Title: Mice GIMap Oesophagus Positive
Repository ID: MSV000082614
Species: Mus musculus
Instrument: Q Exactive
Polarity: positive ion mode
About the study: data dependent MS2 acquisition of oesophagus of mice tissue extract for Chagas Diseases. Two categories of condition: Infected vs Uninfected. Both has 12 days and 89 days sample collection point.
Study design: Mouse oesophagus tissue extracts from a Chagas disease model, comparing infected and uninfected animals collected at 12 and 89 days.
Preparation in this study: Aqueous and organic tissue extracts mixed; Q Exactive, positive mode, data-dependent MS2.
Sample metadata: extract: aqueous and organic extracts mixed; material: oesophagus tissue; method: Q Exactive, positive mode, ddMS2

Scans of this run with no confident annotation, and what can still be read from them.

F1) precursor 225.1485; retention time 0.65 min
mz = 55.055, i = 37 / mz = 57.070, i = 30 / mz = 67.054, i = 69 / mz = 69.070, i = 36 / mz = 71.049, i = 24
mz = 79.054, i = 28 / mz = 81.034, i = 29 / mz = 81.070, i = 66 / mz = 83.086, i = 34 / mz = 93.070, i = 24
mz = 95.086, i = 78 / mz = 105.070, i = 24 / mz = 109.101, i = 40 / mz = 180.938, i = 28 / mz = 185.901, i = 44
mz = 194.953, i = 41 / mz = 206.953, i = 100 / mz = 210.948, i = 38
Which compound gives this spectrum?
C13H21O3+; most likely C13H20O3 as [M+H]+. No structure assigned. Estimated probability 0.77.

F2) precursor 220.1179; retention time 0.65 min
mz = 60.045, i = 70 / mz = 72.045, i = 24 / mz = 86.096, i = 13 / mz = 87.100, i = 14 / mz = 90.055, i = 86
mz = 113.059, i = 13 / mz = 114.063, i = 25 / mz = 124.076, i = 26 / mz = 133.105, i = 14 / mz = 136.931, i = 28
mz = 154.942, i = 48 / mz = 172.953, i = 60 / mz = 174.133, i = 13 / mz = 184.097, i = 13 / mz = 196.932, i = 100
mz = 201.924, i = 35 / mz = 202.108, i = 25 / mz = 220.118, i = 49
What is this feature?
Precursor loses H2O to 202.108, 2 H2O to 184.097. [M+H]+ of C9H17NO5; best candidate, uncertain: pantothenic acid, CC(C)(CO)C(O)C(=O)NCCC(=O)O.

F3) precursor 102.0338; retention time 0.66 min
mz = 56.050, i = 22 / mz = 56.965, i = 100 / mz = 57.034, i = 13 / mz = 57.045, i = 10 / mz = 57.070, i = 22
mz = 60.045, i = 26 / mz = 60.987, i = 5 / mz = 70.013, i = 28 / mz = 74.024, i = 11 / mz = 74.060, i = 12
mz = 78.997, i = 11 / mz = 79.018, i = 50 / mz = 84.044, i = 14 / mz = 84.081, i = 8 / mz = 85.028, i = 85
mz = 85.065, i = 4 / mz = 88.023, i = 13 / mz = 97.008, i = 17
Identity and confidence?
Formula: undetermined. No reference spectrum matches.

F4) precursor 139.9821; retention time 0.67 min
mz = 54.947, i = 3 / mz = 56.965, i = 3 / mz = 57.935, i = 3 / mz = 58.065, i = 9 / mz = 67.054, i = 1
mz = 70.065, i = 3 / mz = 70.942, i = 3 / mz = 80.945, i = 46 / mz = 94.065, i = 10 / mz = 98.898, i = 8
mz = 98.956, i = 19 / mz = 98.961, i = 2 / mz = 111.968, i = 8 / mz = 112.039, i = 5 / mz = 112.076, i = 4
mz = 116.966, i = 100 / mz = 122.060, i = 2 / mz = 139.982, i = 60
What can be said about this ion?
Reads as inorganic or metal-containing ion. Estimated probability 0.80.

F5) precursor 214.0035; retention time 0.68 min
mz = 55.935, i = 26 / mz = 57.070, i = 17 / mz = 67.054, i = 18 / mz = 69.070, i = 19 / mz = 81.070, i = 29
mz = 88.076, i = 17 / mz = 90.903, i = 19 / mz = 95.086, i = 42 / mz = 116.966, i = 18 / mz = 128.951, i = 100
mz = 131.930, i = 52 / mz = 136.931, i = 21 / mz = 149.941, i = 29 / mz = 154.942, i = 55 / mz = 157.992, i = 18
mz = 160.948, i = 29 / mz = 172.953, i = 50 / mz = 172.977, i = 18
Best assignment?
Reads as inorganic or metal-containing ion. Estimated probability 0.80.

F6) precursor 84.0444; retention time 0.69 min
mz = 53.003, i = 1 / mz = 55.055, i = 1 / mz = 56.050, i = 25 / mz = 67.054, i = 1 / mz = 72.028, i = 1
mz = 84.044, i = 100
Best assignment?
Precursor loses CO to 56.050. C4H6NO+; most likely C4H5NO as [M+H]+. No structure assigned. Estimated probability 0.80.

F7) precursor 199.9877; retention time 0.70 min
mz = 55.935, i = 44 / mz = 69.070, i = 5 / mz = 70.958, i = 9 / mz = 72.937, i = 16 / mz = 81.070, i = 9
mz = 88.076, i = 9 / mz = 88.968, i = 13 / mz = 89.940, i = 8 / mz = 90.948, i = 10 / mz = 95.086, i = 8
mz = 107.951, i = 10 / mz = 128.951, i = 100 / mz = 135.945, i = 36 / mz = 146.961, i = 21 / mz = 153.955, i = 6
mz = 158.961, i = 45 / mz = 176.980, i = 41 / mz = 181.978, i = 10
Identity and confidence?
Reads as inorganic or metal-containing ion. Estimated probability 0.80.

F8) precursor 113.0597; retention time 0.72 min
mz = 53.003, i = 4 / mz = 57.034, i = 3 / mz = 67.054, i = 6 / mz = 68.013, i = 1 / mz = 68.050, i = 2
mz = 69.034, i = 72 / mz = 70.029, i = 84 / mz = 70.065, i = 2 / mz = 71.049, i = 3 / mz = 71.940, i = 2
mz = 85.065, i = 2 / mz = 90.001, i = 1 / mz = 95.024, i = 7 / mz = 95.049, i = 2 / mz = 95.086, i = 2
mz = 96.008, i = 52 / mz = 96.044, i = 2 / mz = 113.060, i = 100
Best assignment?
C6H9O2+; most likely C6H8O2 as [M+H]+. No structure assigned.
